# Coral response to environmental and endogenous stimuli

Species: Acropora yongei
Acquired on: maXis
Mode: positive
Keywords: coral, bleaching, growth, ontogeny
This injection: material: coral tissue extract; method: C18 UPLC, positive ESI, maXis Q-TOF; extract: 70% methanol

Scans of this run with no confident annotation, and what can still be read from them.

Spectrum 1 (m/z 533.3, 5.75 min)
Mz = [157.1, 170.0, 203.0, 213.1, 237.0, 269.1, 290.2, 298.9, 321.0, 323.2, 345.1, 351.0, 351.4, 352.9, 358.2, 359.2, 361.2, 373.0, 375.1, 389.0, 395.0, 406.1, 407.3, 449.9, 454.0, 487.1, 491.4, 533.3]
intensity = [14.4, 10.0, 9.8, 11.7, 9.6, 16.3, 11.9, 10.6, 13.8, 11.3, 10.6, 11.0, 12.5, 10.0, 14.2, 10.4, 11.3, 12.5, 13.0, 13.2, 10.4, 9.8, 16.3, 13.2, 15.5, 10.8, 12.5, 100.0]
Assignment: Ion formula C27H42NaO9+; adduct and structure open. Another ion of the same compound would help confirm this.

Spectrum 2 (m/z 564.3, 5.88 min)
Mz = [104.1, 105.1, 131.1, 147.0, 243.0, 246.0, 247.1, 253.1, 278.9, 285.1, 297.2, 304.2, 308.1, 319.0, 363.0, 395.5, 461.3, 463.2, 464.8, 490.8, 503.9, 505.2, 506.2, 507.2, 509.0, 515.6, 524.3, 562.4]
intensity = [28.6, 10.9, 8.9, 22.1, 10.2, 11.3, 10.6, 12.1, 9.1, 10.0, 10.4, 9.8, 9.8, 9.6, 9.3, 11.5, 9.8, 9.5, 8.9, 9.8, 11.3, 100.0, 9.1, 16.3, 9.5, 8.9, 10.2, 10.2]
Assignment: Tentatively the lipid LPC 20:5 (C28H48NO7P, [M+Na]+). This scan alone may not settle the call.

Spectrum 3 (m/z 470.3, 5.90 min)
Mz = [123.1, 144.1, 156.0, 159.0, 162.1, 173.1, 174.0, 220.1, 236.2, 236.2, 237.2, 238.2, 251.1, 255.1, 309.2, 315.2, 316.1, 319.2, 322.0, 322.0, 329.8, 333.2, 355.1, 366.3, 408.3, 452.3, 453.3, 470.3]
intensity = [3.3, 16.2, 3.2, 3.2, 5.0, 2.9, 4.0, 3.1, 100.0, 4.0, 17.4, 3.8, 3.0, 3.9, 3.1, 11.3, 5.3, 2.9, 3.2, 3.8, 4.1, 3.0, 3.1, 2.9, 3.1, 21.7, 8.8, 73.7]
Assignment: Tentative composition C26H48NO6+.

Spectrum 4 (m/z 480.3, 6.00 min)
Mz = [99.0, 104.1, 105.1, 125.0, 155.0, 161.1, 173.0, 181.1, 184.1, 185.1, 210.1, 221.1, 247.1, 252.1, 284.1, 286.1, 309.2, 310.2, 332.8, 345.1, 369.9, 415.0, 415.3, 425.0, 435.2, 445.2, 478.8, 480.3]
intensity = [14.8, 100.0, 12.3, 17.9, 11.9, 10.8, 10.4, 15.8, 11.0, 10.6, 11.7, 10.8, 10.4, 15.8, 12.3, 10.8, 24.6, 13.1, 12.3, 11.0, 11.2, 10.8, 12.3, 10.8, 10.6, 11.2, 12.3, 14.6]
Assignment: C24H51NO6P+; most likely C24H50NO6P as [M+H]+. No structure assigned. Class: Glycerophospholipids. This scan alone may not settle the call.

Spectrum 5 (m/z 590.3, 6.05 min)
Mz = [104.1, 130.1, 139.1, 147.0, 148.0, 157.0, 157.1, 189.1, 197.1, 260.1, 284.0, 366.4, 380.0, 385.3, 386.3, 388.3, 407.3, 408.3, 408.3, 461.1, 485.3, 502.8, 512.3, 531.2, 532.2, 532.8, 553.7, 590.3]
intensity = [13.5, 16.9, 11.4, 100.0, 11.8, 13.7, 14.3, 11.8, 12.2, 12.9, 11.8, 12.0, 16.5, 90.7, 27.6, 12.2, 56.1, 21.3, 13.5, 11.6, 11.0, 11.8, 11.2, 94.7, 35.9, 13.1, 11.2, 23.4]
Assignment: Tentatively the lipid LPC 22:6 (C30H50NO7P, [M+Na]+).

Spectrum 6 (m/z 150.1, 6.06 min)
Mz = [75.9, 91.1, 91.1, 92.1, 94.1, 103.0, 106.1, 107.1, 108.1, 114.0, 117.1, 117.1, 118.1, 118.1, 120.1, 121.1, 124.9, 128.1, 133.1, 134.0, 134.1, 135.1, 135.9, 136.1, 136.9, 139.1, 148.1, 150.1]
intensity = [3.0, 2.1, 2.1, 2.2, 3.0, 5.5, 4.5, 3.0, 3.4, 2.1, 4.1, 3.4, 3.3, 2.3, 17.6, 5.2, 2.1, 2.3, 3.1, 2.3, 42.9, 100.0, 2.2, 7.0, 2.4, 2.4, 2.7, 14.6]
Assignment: Ion formula C10H16N+; adduct and structure open. Class: Pyridines and derivatives. This scan alone may not settle the call.

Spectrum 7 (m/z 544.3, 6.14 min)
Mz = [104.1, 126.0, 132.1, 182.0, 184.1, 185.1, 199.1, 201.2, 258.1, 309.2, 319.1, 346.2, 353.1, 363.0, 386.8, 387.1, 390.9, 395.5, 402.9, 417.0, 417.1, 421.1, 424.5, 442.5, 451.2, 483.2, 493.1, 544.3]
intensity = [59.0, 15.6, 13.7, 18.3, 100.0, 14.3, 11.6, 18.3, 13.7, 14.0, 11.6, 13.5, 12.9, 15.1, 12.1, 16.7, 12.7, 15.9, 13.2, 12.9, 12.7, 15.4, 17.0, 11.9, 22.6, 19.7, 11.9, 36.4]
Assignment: Ion formula C28H51NO7P+; adduct and structure open. This scan alone may not settle the call.

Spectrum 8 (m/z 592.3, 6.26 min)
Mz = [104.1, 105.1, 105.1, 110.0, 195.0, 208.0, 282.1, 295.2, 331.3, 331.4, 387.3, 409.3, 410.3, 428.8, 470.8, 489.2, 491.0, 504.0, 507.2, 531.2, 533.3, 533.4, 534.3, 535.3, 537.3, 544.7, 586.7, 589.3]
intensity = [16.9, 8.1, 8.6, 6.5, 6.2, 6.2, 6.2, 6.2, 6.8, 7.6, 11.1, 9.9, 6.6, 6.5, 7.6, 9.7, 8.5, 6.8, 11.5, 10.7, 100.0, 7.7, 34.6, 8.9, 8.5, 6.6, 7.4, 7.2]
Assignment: Tentatively the lipid LPC 22:5 (C30H52NO7P, [M+Na]+).

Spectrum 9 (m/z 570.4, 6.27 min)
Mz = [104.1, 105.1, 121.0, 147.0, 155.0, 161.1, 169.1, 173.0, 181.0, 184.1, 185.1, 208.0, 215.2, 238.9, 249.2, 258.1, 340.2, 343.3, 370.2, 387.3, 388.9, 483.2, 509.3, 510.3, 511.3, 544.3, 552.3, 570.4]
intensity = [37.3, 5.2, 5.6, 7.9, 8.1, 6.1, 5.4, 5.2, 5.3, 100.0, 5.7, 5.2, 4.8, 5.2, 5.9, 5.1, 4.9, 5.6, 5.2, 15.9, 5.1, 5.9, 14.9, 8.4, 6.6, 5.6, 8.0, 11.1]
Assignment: C30H53NO7P+; most likely C30H52NO7P as [M+H]+. No structure assigned. Class: Glycerophospholipids.

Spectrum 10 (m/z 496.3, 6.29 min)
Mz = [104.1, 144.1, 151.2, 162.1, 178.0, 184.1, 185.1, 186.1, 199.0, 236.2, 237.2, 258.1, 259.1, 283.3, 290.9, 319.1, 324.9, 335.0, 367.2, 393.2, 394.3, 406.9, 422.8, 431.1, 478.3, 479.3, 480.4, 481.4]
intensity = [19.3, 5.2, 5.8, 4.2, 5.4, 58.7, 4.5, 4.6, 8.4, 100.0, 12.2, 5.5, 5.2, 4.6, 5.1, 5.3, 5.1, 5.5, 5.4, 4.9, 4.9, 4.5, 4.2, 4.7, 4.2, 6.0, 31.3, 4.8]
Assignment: Ion formula C24H51NO7P+; adduct and structure open.

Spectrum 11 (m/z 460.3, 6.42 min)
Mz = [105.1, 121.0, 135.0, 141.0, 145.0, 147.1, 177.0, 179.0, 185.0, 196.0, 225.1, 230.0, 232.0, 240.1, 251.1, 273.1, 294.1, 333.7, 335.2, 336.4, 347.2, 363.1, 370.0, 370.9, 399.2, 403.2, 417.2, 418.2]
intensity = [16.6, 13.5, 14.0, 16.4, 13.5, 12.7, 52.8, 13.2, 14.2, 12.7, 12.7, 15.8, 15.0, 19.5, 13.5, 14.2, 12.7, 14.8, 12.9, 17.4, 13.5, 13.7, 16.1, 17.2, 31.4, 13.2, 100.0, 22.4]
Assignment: Tentative composition C21H44NNaO6P+. This scan alone may not settle the call.

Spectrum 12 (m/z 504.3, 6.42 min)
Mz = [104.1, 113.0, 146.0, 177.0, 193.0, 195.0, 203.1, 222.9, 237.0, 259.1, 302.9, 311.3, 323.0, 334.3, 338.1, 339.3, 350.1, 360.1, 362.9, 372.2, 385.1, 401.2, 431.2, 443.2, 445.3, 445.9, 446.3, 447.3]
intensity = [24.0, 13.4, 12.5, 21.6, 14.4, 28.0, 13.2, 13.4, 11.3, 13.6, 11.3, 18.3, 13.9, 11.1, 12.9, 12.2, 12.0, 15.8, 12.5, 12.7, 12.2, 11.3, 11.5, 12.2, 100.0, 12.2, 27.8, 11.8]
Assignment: Tentative composition C24H52NNaO6P+. This scan alone may not settle the call.

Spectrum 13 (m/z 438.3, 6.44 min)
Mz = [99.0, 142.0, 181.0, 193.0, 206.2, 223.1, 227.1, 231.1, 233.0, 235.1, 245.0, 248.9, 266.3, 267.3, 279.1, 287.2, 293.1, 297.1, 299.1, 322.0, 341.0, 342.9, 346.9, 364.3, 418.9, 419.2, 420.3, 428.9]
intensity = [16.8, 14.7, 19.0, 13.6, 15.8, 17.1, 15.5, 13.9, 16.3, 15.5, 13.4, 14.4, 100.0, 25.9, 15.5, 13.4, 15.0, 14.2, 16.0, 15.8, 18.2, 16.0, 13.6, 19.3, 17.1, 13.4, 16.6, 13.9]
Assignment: Ion formula C21H45NO6P+; adduct and structure open. This scan alone may not settle the call.

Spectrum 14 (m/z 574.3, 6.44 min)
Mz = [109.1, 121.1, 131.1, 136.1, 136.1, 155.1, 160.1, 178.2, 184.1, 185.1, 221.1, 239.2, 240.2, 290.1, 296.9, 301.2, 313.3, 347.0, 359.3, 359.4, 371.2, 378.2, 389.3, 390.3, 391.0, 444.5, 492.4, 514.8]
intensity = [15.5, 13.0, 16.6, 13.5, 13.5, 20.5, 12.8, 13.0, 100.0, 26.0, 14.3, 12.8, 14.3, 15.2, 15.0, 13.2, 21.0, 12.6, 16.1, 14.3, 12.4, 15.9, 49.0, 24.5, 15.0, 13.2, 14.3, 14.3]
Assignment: C28H49NO9P+; most likely C28H48NO9P as [M+H]+. No structure assigned. Class: Glycerophospholipids. This scan alone may not settle the call.

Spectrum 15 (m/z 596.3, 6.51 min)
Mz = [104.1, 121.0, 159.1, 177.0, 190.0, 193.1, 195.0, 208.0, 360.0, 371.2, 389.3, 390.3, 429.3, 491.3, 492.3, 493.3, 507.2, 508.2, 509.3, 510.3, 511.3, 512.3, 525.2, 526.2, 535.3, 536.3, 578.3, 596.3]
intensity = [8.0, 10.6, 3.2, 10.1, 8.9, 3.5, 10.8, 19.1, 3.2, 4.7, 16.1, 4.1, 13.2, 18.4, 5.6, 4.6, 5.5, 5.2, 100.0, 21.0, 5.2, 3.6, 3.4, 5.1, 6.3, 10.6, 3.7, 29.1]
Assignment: Tentatively the lipid LPS 22:4 (C28H48NO9P, [M+Na]+). This scan alone may not settle the call.

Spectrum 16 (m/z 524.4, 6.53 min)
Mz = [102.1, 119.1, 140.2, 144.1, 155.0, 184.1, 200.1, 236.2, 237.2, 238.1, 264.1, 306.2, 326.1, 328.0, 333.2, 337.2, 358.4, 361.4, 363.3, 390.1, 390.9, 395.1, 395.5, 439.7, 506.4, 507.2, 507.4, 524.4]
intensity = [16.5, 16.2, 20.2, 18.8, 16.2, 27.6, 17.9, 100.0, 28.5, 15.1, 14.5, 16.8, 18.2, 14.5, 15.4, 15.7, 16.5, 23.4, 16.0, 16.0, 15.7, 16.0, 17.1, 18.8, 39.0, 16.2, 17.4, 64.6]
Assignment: Tentative composition C30H54NO6+.

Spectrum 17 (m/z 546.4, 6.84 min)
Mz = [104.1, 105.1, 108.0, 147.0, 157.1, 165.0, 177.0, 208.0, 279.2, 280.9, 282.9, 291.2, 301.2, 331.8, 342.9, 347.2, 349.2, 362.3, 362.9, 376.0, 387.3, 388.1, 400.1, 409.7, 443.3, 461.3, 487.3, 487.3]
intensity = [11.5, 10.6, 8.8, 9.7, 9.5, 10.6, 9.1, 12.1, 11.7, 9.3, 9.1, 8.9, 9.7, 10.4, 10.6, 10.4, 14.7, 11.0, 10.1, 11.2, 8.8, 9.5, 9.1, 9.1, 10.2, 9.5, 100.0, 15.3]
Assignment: Tentative composition C26H54NNaO7P+. Class: Glycerophospholipids. This scan alone may not settle the call.

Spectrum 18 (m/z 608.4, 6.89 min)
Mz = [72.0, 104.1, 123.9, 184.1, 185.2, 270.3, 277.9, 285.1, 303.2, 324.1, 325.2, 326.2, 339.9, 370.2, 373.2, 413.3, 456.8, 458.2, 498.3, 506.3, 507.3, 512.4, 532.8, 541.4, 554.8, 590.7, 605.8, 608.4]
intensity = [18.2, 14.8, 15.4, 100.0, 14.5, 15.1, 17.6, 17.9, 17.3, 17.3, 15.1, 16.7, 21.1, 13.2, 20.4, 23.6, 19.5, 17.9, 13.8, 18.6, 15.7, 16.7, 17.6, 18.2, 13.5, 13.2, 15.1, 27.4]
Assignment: Tentatively the lipid PC 23:0 (C31H63NO8P, [M]+).

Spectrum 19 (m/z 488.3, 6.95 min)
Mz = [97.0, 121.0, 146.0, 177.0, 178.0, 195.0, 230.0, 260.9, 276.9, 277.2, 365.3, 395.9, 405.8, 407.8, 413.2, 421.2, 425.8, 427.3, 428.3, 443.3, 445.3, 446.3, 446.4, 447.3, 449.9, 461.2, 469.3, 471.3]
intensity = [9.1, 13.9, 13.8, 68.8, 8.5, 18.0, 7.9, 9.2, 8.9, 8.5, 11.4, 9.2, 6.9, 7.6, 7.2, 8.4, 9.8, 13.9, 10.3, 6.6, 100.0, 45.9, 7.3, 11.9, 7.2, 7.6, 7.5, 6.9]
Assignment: Probably LPE O-18:1, C23H48NO6P, as [M+Na]+.
